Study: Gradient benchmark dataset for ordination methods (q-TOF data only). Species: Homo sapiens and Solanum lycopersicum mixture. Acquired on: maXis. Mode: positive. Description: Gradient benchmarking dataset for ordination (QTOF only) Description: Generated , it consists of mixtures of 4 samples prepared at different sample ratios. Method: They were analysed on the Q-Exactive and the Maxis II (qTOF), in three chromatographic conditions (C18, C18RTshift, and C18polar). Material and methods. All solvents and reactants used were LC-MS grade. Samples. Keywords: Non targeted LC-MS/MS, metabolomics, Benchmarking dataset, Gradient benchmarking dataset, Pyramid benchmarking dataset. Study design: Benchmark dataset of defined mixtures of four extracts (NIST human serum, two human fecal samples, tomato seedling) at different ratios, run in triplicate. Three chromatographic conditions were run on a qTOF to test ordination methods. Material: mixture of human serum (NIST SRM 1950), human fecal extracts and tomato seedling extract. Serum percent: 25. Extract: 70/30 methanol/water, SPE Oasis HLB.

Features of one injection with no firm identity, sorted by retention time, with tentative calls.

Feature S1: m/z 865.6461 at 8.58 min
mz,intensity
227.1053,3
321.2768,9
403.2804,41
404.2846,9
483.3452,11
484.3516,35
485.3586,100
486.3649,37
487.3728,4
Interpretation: [2M+H]+ of C27H44O4; a weak lead is Chlorogenin, CC1CCC2(OC1)OC1CC3C4CC(O)C5CC(O)CCC5(C)C4CCC3(C)C1C2C or something close to it. This ion alone may not settle the call.
Annotated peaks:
321.2768 C21H37O2+
483.3452 C31H47O4+
484.3516 C31H48O4+•
485.3586 C31H49O4+

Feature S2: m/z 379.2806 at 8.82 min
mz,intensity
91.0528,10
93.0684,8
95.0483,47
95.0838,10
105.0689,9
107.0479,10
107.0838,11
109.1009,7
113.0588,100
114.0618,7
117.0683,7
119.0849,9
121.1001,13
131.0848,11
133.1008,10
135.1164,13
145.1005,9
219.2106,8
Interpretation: Ion C23H39O4+, likely [M+H]+ of C23H38O4; structure open.
Annotated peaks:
95.0483 C6H7O+
105.0689 C8H9+
107.0479 C7H7O+
109.1009 C8H13+
113.0588 C6H9O2+
119.0849 C9H11+
121.1001 C9H13+
131.0848 C10H11+
133.1008 C10H13+
135.1164 C10H15+
145.1005 C11H13+
219.2106 C16H27+ (C7H12O4 lost)
Ranked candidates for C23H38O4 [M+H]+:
Persenone A, CCCCCC=CCC=CCCCCCC=CC(=O)CC(O)COC(C)=O 31%
something else 69%

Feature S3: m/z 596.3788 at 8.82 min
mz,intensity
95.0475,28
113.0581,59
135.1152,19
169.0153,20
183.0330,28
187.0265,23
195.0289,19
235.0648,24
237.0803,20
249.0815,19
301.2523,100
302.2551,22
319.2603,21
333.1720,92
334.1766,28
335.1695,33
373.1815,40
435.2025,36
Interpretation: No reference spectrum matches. No confident formula.

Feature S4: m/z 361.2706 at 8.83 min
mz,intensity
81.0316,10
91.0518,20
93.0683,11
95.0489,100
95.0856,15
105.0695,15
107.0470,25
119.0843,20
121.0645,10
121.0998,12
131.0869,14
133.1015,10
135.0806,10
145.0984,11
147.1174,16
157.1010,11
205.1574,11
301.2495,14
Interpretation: Ion formula probably C23H37O3+. Possibly formed in the source.
Annotated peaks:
95.0489 C6H7O+
95.0856 C7H11+
105.0695 C8H9+
119.0843 C9H11+
121.0645 C8H9O+
121.0998 C9H13+
133.1015 C10H13+
135.0806 C9H11O+
157.1010 C12H13+
205.1574 C14H21O+ (C9H16O2 lost)

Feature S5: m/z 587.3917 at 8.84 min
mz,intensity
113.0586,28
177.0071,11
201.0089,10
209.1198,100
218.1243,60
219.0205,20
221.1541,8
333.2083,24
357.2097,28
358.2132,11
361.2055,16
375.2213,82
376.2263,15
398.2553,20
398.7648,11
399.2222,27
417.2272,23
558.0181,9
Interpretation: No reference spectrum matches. No confident formula.

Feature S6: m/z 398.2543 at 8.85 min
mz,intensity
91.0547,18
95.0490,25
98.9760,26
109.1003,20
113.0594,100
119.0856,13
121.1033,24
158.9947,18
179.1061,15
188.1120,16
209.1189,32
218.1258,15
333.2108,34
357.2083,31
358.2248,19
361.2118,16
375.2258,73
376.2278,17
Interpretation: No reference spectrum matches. No confident formula. Small ions: 119.0856 C9H11+, 113.0594 C6H9O2+, 109.1003 C8H13+, 95.0490 C6H7O+, 91.0547 C7H7+. Often a marker: 91.0547 (benzyl or tropylium); isomers are possible.

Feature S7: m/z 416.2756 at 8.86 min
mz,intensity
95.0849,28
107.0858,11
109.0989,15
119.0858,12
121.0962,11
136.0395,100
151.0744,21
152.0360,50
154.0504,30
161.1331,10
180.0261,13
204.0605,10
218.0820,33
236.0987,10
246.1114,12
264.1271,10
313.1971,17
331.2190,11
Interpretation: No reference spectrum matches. No confident formula. Small ions: 121.0962 C4H13N2O2+, 119.0858 C9H11+, 107.0858 C8H11+, 95.0849 C7H11+.

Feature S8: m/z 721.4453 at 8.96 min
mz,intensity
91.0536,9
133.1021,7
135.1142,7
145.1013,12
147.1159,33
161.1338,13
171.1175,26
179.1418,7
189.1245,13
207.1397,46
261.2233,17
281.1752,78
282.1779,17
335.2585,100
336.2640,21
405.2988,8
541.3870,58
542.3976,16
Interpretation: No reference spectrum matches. No confident formula. Precursor loses C6H12O6 to 541.3870. Small ions: 147.1159 C11H15+, 145.1013 C11H13+, 91.0536 C7H7+.
